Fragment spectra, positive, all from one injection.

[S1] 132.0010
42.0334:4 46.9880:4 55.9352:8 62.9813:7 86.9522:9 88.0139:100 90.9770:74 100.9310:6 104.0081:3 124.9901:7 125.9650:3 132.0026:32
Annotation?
Likely inorganic or metal-containing ion. A better scan would help confirm this. (p = 0.78). RT 0.2 min.

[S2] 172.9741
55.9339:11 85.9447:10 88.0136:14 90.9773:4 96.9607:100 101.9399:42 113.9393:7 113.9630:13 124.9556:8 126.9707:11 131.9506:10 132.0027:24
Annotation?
Likely inorganic or metal-containing ion. (p = 0.80). RT 0.2 min.

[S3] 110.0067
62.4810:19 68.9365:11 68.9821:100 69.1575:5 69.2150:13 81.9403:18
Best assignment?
Likely inorganic or metal-containing ion. (p = 0.80). RT 0.4 min.

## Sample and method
Species: Penicillium atrosanguineum
Acquired on: 6545 Q-TOF LC/MS
Preparation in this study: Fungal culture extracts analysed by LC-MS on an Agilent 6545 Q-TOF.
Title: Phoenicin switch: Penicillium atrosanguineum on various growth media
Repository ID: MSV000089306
